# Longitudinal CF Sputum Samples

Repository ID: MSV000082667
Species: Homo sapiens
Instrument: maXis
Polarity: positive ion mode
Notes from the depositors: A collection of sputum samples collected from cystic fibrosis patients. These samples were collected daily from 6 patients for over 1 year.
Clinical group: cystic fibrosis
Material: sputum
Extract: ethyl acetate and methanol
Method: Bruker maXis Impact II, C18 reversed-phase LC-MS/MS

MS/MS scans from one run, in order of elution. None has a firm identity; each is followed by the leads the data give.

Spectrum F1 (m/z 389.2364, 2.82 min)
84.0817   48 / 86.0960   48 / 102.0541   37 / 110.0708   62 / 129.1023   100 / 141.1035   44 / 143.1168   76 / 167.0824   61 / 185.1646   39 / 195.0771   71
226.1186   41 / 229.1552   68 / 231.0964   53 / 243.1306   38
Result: By mass alone: 129.1023 C6H13N2O+, 110.0708 C5H8N3+, 102.0541 C4H8NO2+, 86.0960 C5H12N+. No confident formula. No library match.

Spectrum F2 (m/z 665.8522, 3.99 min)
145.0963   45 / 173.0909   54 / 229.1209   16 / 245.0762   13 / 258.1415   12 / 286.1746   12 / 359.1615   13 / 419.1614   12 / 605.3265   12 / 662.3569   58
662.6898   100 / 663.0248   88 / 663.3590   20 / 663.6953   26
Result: By mass alone: 173.0909 C7H13N2O3+, 145.0963 C6H13N2O2+. No confident formula. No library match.

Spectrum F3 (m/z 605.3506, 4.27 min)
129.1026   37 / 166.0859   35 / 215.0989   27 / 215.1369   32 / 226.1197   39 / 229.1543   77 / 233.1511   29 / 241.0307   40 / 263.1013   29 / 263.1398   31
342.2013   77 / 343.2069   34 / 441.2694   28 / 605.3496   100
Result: By mass alone: 129.1026 C6H13N2O+. No confident formula. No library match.

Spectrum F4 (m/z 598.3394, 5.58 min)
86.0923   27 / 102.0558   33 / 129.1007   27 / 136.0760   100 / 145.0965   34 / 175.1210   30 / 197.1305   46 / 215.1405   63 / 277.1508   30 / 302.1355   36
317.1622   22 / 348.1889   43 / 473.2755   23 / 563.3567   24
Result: By mass alone: 145.0965 C6H13N2O2+, 136.0760 C8H10NO+. No confident formula. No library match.

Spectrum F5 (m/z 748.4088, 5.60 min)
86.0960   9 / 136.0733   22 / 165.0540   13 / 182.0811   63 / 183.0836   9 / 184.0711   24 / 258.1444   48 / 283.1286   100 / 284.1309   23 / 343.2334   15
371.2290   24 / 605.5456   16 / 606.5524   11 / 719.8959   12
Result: By mass alone: 86.0960 C5H12N+. No confident formula. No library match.

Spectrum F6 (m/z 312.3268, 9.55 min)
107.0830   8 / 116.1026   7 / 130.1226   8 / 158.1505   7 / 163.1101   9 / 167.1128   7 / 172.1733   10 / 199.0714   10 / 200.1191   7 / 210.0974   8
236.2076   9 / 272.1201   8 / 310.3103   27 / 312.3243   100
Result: Best ion formula, uncertain: C20H42NO+. This scan alone may not settle the call.

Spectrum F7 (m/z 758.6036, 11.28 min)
182.0905   4 / 184.0735   100 / 185.0734   7 / 193.0830   3 / 325.1616   4 / 337.2737   10 (C21H37O3+) / 339.2881   8 (C21H39O3+) / 363.2905   3 / 461.3539   4 / 617.5883   5
755.5054   3 / 756.5361   3 / 756.6083   5 / 758.6142   10
Result: Best ion formula, uncertain: C43H85NO7P+. Class: Glycerophospholipids.

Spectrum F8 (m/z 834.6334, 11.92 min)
105.0722   7 / 107.0866   6 / 137.0544   6 / 184.0729   100 / 185.0740   5 / 361.2730   48 (C23H37O3+) / 362.2760   23 / 474.3719   21 / 475.3716   6 / 693.6083   9
694.6188   7 / 695.6431   5 / 776.5861   6 / 834.6290   7 (precursor)
Result: Best ion formula, uncertain: C47H90NNaO7P+. Another ion of the same compound would help confirm this.

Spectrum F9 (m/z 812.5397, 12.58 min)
146.9803   7 / 184.0723   100 / 184.1143   3 / 185.0764   4 / 186.0760   3 / 207.9989   37 / 603.5328   4 / 605.5473   10 (C39H73O4+) / 628.5312   3 / 751.5145   3
752.5149   5 / 808.6207   3 / 810.5952   8 / 812.5425   11 (precursor)
Result: Likely the lipid PS 38:4 (C44H78NO10P, [M+H]+).
